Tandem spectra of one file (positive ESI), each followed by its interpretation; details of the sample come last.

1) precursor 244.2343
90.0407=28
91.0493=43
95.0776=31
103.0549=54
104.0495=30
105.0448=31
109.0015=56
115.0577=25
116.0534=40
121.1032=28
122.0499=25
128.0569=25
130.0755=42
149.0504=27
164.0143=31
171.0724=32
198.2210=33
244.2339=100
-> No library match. Formula: undetermined. It comes off at 16.3 min.

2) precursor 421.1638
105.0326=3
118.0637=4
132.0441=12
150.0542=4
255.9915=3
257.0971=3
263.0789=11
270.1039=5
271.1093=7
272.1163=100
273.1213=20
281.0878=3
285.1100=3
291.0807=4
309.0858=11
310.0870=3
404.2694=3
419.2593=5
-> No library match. Formula candidates: C17H29N2O8S+ (score 0.10, explains 86%). It comes off at 17.2 min.

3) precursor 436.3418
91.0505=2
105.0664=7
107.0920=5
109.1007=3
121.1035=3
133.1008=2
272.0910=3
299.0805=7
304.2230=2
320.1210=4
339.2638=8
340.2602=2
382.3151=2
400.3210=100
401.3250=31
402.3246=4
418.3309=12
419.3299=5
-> C26H46NO4+; most likely C26H45NO4 as [M+H]+. No structure assigned. It comes off at 16.9 min.
Assigned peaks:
  400.3210 = C26H42NO2+
  418.3309 = C26H44NO3+

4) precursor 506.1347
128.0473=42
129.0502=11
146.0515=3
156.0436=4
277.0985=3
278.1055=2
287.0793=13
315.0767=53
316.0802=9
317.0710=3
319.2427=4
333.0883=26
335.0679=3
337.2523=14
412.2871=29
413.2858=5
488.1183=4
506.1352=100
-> Tentative composition C24H23F3N3O4S+. It comes off at 16.9 min.
Assigned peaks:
  146.0515 = C5H6F2N3+
  506.1352 = C24H23F3N3O4S+ precursor
Chance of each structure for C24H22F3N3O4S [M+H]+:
  COc1ccc(C(F)(F)F)cc1NC(=O)CN1C(=O)SC(=Cc2ccc(N3CCCC3)cc2)C1=O (0.37)
  something else (0.63)

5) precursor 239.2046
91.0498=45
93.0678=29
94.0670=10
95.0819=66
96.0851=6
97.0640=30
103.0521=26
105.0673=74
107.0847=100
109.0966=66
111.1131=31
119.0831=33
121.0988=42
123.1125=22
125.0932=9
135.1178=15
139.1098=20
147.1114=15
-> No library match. Formula: undetermined. It comes off at 16.6 min.

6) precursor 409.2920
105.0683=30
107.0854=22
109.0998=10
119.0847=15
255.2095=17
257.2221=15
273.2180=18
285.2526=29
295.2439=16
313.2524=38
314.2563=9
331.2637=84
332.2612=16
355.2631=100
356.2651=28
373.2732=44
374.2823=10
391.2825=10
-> Tentative composition C24H41O5+. This ion alone may not settle the call. It comes off at 16.4 min.
Assigned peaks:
  105.0683 = C8H9+
  107.0854 = C8H11+
  109.0998 = C8H13+
  119.0847 = C9H11+
  273.2180 = C19H29O+
  313.2524 = C22H33O+
  331.2637 = C22H35O2+
  355.2631 = C24H35O2+
  373.2732 = C24H37O3+
  391.2825 = C24H39O4+

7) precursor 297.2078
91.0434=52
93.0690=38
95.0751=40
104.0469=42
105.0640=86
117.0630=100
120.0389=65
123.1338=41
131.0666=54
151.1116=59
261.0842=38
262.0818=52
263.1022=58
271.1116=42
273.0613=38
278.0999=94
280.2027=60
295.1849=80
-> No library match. Formula: undetermined. Fragments with one fitting formula: 151.1116 C10H15O+, 93.0690 C7H9+. It comes off at 16.7 min.

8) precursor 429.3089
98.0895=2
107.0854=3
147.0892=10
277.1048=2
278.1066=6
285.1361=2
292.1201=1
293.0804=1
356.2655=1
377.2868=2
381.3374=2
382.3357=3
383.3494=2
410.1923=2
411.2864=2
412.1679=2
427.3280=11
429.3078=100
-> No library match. Formula: undetermined. Fragments with one fitting formula: 107.0854 C8H11+. It comes off at 16.3 min.

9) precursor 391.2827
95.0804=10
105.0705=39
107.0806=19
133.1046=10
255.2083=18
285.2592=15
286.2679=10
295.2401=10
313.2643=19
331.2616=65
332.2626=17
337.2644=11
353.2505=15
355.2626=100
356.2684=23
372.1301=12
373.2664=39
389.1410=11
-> Tentative composition C24H39O4+. It comes off at 16.4 min.
Assigned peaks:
  105.0705 = C8H9+
  255.2083 = C19H27+
  295.2401 = C22H31+
  331.2616 = C22H35O2+
  355.2626 = C24H35O2+

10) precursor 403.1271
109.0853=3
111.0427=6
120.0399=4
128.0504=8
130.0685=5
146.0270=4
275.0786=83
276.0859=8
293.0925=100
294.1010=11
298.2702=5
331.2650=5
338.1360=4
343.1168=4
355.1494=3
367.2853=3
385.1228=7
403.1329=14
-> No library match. Formula candidates: C16H24N2O8P+ (score 0.11, explains 72%). It comes off at 16.6 min.

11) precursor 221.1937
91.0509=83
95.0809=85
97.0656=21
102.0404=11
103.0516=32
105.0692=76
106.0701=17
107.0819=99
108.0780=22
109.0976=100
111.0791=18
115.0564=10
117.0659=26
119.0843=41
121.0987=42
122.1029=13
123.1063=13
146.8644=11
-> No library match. Formula: undetermined. It comes off at 16.6 min.

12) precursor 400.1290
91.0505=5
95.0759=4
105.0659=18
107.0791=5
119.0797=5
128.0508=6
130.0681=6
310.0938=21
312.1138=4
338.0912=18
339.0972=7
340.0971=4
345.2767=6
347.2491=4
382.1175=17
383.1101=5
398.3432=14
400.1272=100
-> Tentative composition C23H18N3O4+. It comes off at 17.0 min.

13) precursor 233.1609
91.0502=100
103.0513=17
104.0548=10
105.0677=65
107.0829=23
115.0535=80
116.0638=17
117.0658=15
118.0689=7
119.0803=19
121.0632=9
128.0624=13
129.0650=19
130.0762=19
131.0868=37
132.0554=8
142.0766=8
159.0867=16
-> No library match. Formula: undetermined. Fragments with one fitting formula: 129.0650 C5H9N2O2+, 119.0803 C4H11N2O2+. It comes off at 16.8 min.

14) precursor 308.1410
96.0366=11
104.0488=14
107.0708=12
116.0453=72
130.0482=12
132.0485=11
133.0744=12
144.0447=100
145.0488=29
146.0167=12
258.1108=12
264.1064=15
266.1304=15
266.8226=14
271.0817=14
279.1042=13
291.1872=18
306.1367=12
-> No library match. Formula: undetermined. Neutral losses: C2H2O to 266.1304. Fragments with one fitting formula: 104.0488 C7H6N+. It comes off at 16.3 min.

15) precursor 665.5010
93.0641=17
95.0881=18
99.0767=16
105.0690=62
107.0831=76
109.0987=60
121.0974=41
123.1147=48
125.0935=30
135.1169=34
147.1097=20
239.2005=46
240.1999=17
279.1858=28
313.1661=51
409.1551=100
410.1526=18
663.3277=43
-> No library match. Formula: undetermined. Fragments with one fitting formula: 135.1169 C10H15+, 105.0690 C8H9+. It comes off at 16.7 min.

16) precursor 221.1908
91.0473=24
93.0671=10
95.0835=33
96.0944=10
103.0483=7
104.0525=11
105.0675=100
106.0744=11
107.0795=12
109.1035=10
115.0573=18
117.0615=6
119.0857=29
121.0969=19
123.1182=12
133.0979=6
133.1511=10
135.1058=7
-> Tentative composition C15H25O+. Some main peaks are unassigned, so the spectrum may be mixed. It comes off at 16.6 min.

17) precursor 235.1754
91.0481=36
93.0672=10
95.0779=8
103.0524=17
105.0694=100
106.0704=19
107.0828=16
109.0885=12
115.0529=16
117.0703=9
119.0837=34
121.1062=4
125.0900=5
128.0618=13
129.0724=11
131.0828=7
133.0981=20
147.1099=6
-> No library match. Formula: undetermined. It comes off at 16.5 min.

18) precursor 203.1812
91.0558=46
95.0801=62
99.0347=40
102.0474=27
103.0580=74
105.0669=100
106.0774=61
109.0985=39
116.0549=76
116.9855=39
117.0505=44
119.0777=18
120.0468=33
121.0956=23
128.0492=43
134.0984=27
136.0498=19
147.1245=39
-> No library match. Formula: undetermined. It comes off at 16.7 min.

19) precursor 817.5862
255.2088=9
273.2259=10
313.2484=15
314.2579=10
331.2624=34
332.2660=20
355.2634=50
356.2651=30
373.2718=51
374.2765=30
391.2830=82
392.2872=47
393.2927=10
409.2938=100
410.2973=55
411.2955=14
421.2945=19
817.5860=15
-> Tentative composition C48H81O10+. It comes off at 16.4 min.
Assigned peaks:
  255.2088 = C19H27+
  331.2624 = C22H35O2+
  355.2634 = C24H35O2+
  373.2718 = C24H37O3+
  391.2830 = C24H39O4+
  409.2938 = C24H41O5+
  410.2973 = C31H38+•
  421.2945 = C25H41O5+
  817.5860 = C48H81O10+ precursor

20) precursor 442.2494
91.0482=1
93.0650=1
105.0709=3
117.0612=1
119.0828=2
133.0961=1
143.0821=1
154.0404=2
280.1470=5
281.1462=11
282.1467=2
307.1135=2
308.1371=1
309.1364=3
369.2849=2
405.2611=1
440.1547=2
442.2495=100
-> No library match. Formula: undetermined. Fragments with one fitting formula: 133.0961 C5H13N2O2+. It comes off at 16.3 min.

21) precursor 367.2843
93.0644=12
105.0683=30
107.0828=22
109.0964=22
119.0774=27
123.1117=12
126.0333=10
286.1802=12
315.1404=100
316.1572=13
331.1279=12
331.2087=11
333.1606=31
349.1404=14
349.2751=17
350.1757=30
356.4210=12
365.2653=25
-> Tentative composition C22H39O4+. Some main peaks are unassigned, so the spectrum may be mixed. It comes off at 16.3 min.

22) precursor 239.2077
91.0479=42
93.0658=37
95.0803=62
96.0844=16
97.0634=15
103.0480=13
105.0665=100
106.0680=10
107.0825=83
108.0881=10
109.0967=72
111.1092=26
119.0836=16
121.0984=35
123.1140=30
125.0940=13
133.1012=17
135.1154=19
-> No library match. Formula: undetermined. It comes off at 17.2 min.

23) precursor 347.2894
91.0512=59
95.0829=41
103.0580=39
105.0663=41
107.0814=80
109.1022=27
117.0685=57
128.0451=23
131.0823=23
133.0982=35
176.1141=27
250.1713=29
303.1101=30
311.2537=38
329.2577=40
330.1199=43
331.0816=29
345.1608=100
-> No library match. Formula: undetermined. It comes off at 16.9 min.

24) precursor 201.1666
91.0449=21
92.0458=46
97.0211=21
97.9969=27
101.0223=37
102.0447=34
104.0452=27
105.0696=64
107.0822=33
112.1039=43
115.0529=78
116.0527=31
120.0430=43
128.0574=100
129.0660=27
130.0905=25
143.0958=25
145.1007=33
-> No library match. Formula: undetermined. It comes off at 17.0 min.

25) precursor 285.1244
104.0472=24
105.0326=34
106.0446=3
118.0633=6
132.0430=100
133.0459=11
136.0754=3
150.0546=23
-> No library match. Formula candidates: C16H17N2O3+ (score 0.49, explains 76%). It comes off at 17.2 min.

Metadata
Organism: Streptomyces
MS platform: micrOTOF-Q II
This injection: insecticidal activity class: C; setting: deep sea; extract: ethyl acetate; method: C18 reverse phase, ESI positive, micrOTOF-Q II; material: bacterial culture extract; medium: A1 liquid medium
Project: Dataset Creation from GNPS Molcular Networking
Tags: Marine, Bacteria
MassIVE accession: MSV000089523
